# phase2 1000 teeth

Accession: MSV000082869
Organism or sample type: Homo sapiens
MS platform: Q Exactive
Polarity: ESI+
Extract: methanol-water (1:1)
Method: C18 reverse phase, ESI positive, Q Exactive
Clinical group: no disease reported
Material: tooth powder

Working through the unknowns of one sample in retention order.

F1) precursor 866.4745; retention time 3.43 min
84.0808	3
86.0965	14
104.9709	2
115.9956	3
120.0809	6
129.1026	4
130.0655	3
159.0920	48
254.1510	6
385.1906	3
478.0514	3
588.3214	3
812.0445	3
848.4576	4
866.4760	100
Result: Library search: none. Formula: undetermined. Fragments with one fitting formula: 159.0920 C10H11N2+, 130.0655 C9H8N+, 129.1026 C6H13N2O+, 120.0809 C8H10N+, 86.0965 C5H12N+, 84.0808 C5H10N+.

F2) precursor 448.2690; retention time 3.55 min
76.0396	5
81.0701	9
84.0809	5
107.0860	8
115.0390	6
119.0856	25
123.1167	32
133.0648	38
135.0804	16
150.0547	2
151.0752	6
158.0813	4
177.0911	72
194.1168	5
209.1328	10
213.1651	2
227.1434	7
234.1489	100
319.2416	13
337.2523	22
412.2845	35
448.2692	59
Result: Ion formula probably C25H38NO6+.
Peaks: 448.2692 C25H38NO6+ precursor; 337.2523 C24H33O+; 319.2416 C24H31+; 234.1489 C14H20NO2+; 227.1434 C16H19O+; 209.1328 C16H17+; 194.1168 C11H16NO2+; 177.0911 C11H13O2+; 158.0813 C7H12NO3+; 151.0752 C9H11O2+; 135.0804 C9H11O+; 133.0648 C9H9O+; 123.1167 C9H15+; 119.0856 C9H11+; 115.0390 C5H7O3+; 107.0860 C8H11+; 84.0809 C5H10N+; 81.0701 C6H9+; 76.0396 C2H6NO2+

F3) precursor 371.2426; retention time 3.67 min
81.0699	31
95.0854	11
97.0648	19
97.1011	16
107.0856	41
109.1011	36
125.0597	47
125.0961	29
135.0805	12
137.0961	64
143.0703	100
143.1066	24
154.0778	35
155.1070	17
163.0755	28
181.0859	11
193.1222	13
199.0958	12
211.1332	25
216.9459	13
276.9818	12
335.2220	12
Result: Ion formula probably C20H35O6+.
Peaks: 335.2220 C20H31O4+ (2 H2O lost); 211.1332 C12H19O3+; 199.0958 C10H15O4+; 193.1222 C12H17O2+; 181.0859 C10H13O3+; 163.0755 C10H11O2+; 155.1070 C9H15O2+; 154.0778 C12H10+•; 143.1066 C8H15O2+; 143.0703 C7H11O3+; 137.0961 C9H13O+; 135.0805 C9H11O+; 125.0961 C8H13O+; 125.0597 C7H9O2+; 109.1011 C8H13+; 107.0856 C8H11+; 97.1011 C7H13+; 97.0648 C6H9O+; 95.0854 C7H11+; 81.0699 C6H9+

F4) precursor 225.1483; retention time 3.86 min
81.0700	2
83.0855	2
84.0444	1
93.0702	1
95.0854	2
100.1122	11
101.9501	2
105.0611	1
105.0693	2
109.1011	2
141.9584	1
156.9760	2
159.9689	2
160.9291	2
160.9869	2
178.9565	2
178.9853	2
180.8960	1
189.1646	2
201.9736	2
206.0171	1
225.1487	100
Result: Composition C13H21O3+; not identified further. This scan alone may not settle the call.

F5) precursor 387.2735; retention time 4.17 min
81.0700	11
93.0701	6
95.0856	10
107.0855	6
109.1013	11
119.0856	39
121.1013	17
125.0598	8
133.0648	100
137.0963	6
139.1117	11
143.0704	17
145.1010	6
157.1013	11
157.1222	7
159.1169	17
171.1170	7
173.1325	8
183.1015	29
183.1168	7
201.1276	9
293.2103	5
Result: Ion C21H39O6+, likely [M+H]+ of C21H38O6; structure open.
Peaks: 293.2103 C18H29O3+ (C3H10O3 lost); 201.1276 C14H17O+; 183.1168 C14H15+; 183.1015 C10H15O3+; 173.1325 C13H17+; 171.1170 C13H15+; 159.1169 C12H15+; 157.1222 C9H17O2+; 157.1013 C12H13+; 145.1010 C11H13+; 143.0704 C7H11O3+; 139.1117 C9H15O+; 137.0963 C9H13O+; 133.0648 C9H9O+; 125.0598 C7H9O2+; 121.1013 C9H13+; 119.0856 C9H11+; 109.1013 C8H13+; 107.0855 C8H11+; 95.0856 C7H11+; 93.0701 C7H9+; 81.0700 C6H9+

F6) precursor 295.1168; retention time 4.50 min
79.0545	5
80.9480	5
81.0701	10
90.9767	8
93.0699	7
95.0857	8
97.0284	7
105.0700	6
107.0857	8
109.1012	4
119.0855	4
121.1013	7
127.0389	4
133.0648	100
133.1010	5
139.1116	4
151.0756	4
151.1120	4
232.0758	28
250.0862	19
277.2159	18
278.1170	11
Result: Composition C15H19O6+; not identified further. This scan alone may not settle the call.
Peaks: 151.1120 C10H15O+; 151.0756 C9H11O2+; 133.1010 C10H13+; 133.0648 C9H9O+; 127.0389 C6H7O3+; 121.1013 C9H13+; 109.1012 C8H13+; 107.0857 C8H11+; 105.0700 C8H9+; 97.0284 C5H5O2+; 95.0857 C7H11+; 93.0699 C7H9+; 81.0701 C6H9+; 79.0545 C6H7+

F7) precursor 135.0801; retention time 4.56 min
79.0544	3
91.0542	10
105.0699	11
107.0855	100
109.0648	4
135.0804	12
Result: Ion C9H11O+, likely [M+H]+ of C9H10O; structure open. Likely class: Benzene and substituted derivatives.
Peaks: 135.0804 C9H11O+ precursor; 109.0648 C7H9O+ (C2H2 lost); 107.0855 C8H11+ (CO lost); 105.0699 C8H9+ (CH2O lost); 91.0542 C7H7+ (C2H4O lost)
Structure candidates for C9H10O [M+H]+, most likely first: 0.15 3,4-Dimethylbenzaldehyde, Cc1ccc(C=O)cc1C; 0.07 2,4-Dimethylbenzaldehyde, Cc1ccc(C=O)c(C)c1; 0.04 3,5-Dimethylbenzaldehyde, Cc1cc(C)cc(C=O)c1; 0.74 not listed

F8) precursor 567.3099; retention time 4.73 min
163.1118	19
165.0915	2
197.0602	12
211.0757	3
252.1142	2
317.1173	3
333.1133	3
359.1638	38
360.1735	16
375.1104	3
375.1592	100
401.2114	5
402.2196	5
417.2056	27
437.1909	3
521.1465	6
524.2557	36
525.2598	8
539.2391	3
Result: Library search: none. Formula candidates: C37H43O5+ (84% of fragment height).

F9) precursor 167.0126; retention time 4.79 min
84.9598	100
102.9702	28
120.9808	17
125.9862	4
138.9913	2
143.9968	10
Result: Reads as inorganic or metal-containing ion.

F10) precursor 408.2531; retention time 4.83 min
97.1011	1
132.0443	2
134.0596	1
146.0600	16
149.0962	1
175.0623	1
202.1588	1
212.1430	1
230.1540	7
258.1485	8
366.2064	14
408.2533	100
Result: Ion C26H34NO3+, likely [M+H]+ of C26H33NO3; structure open.
Peaks: 408.2533 C26H34NO3+ precursor; 366.2064 C23H28NO3+ (C3H6 lost); 258.1485 C16H20NO2+; 230.1540 C15H20NO+; 212.1430 C15H18N+; 202.1588 C14H20N+; 146.0600 C9H8NO+; 134.0596 C8H8NO+; 132.0443 C8H6NO+; 97.1011 C7H13+

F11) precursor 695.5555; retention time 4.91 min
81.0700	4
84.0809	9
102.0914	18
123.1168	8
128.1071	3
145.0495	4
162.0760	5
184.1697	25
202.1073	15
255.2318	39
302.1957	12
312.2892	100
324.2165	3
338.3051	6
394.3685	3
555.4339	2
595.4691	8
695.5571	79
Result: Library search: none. Formula candidates: C40H75N2O7+ (100% of fragment height). Fragments with one fitting formula: 123.1168 C9H15+, 84.0809 C5H10N+.

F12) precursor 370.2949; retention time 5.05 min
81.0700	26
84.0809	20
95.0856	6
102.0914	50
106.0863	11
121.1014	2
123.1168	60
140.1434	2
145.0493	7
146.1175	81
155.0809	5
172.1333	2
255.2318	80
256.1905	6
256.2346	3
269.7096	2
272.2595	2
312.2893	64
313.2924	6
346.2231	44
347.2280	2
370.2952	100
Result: Ion formula probably C21H40NO4+.
Peaks: 370.2952 C21H40NO4+ precursor; 312.2893 C19H38NO2+ (C2H2O2 lost); 256.1905 C14H26NO3+; 255.2318 C16H31O2+; 146.1175 C7H16NO2+; 145.0493 C6H9O4+; 123.1168 C9H15+; 106.0863 C4H12NO2+; 102.0914 C5H12NO+; 95.0856 C7H11+; 84.0809 C5H10N+; 81.0700 C6H9+

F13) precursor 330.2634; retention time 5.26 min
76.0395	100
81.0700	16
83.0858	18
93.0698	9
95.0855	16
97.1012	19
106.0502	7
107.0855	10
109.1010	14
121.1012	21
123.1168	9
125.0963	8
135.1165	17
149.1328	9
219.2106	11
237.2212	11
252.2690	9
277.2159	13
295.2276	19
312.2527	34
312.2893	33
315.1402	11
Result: [M+H]+ of C18H35NO4; a weak lead is 3-hydroxyhexadecanoyl glycine, CCCCCCCCCCCCCC(O)CC(=O)NCC(=O)O or something close to it.
Peaks: 312.2527 C18H34NO3+ (H2O lost); 295.2276 C18H31O3+ (H2O + NH3 lost); 277.2159 C18H29O2+ (2 H2O + NH3 lost); 252.2690 C17H34N+ (CH2O4 lost); 237.2212 C16H29O+ (C2H7NO3 lost); 219.2106 C16H27+; 149.1328 C11H17+; 135.1165 C10H15+; 125.0963 C8H13O+; 123.1168 C9H15+; 121.1012 C9H13+; 109.1010 C8H13+; 107.0855 C8H11+; 106.0502 C3H8NO3+; 97.1012 C7H13+; 95.0855 C7H11+; 93.0698 C7H9+; 83.0858 C6H11+; 81.0700 C6H9+; 76.0395 C2H6NO2+
Structure candidates for C18H35NO4 [M+H]+, most likely first: 0.59 3-hydroxyhexadecanoyl glycine, CCCCCCCCCCCCCC(O)CC(=O)NCC(=O)O; 0.03 CCCCCCCCCC(O)CCCCCC(=O)NCC(=O)O (in silico); 0.38 not listed

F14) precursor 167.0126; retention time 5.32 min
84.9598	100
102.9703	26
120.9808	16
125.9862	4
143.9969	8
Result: Reads as inorganic or metal-containing ion.

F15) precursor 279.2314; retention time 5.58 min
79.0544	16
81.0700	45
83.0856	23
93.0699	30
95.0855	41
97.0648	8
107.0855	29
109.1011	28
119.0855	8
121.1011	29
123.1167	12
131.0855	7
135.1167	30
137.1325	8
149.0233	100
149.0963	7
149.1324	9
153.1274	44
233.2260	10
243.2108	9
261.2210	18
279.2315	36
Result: Composition C18H31O2+; not identified further. Likely class: Fatty Acyls.
Peaks: 279.2315 C18H31O2+ precursor; 261.2210 C18H29O+ (H2O lost); 243.2108 C18H27+ (2 H2O lost); 233.2260 C17H29+ (CH2O2 lost); 153.1274 C10H17O+; 149.1324 C11H17+; 149.0963 C10H13O+; 137.1325 C10H17+; 135.1167 C10H15+; 131.0855 C10H11+; 123.1167 C9H15+; 121.1011 C9H13+; 119.0855 C9H11+; 109.1011 C8H13+; 107.0855 C8H11+; 97.0648 C6H9O+; 95.0855 C7H11+; 93.0699 C7H9+; 83.0856 C6H11+; 81.0700 C6H9+; 79.0544 C6H7+
